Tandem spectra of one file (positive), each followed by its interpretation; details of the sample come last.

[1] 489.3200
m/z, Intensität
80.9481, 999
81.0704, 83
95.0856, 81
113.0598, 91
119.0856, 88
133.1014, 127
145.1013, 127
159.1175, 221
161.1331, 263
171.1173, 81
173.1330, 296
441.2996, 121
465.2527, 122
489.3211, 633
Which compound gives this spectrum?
Ion formula probably C29H45O6+. (p = 0.55). RT = 274 s.
Annotated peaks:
81.0704 C6H9+
95.0856 C7H11+
113.0598 C6H9O2+
119.0856 C9H11+
133.1014 C10H13+
145.1013 C11H13+
159.1175 C12H15+
161.1331 C12H17+
171.1173 C13H15+
173.1330 C13H17+
441.2996 C28H41O4+ (loss of CH4O2)
489.3211 C29H45O6+ (precursor)

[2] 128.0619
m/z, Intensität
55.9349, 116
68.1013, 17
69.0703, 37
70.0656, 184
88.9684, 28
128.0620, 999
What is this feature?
Reads as inorganic or metal-containing ion. A better scan would help confirm this. (p = 0.73). RT = 275 s

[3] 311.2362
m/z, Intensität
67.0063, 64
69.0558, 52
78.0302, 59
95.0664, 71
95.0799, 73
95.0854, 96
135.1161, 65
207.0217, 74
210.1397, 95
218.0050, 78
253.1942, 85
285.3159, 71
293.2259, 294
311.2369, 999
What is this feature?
Ion formula probably C22H31O+. (p = 0.75). RT = 277 s.
Annotated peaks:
95.0854 C7H11+
135.1161 C10H15+ (loss of C12H16O)
210.1397 C16H18+•
253.1942 C19H25+ (loss of C3H6O)
293.2259 C22H29+ (loss of H2O)
311.2369 C22H31O+ (precursor)
Structure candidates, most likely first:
CC12CCC(O)CC1CCC1C2CCC23CC=CC(=O)C2CCC13 as [M+H-H2O]+ (0.10)
CC12CCC(O)CC1CCC1C2CCC23C=CC(=O)CC2CCC13 as [M+H-H2O]+ (0.06)
CC12CCC3C4(C)CCC5(C=C5)CC4=CCC3(C)C1CCC2=O as [M+H]+ (0.03)
none of these (0.81)

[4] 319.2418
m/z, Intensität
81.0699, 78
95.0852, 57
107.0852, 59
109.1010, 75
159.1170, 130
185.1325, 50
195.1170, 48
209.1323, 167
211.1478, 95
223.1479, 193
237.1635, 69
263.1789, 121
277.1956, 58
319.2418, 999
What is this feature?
Ion formula probably C24H31+. (p = 0.77). RT = 280 s.
Annotated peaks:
81.0699 C6H9+
95.0852 C7H11+
107.0852 C8H11+
109.1010 C8H13+
159.1170 C12H15+ (loss of C12H16)
185.1325 C14H17+ (loss of C10H14)
195.1170 C15H15+ (loss of C9H16)
209.1323 C16H17+ (loss of C8H14)
211.1478 C16H19+ (loss of C8H12)
223.1479 C17H19+ (loss of C7H12)
237.1635 C18H21+ (loss of C6H10)
263.1789 C20H23+ (loss of C4H8)
277.1956 C21H25+ (loss of C3H6)
319.2418 C24H31+ (precursor)

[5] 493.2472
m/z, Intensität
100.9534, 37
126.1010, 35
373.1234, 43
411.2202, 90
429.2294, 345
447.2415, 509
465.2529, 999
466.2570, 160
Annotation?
Neutral losses: CO to 465.2529, CH2O2 to 447.2415. Formula candidates: C32H33N2O3+ (73% of fragment height). RT = 280 s

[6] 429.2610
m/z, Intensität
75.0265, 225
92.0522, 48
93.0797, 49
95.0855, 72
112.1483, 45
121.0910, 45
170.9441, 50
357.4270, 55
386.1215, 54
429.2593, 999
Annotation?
Ion formula probably C24H38NaO5+. A better scan would help confirm this. RT = 292 s

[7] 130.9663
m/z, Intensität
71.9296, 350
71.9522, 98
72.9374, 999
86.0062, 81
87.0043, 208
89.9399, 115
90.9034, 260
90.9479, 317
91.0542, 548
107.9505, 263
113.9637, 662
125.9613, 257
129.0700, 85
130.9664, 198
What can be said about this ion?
Reads as inorganic or metal-containing ion. (p = 0.80). RT = 294 s

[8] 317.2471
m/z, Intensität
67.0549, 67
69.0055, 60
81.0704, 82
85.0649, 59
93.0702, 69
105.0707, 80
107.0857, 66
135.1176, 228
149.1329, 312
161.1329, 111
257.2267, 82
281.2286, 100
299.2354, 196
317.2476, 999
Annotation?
Likely formula C21H32O2 ([M+H]+, ion C21H33O2+). (p = 0.71). RT = 296 s.
Annotated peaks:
67.0549 C5H7+
81.0704 C6H9+
85.0649 C5H9O+
93.0702 C7H9+
105.0707 C8H9+
107.0857 C8H11+
135.1176 C10H15+ (loss of C11H18O2)
149.1329 C11H17+ (loss of C10H16O2)
161.1329 C12H17+ (loss of C9H16O2)
257.2267 C19H29+ (loss of C2H4O2)
317.2476 C21H33O2+ (precursor)
Structure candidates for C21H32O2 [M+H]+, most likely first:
5beta-pregnan-3,20-dione, CC(=O)C1CCC2C3CCC4CC(=O)CCC4(C)C3CCC12C (0.31)
C=CC12CCC(O)CC1=CCC1C2CCC2(C)C1CCC2(C)O (0.08)
pregn-20-yne-3,17-diol, (3alpha,5beta,17alpha)-, C#CC1(O)CCC2C3CCC4CC(O)CCC4(C)C3CCC21C (0.04)
none of these (0.57)

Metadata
Species: Rattus
MS platform: Q Exactive
Preparation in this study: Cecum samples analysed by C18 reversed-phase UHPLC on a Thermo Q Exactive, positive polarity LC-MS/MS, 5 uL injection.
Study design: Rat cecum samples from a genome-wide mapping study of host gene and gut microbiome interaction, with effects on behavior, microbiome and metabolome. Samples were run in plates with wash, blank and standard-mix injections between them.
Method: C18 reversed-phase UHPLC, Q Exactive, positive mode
Material: cecum
Project: SEED - Rat Cecum
Tags: SEED, CMI, rat, cecum
Repository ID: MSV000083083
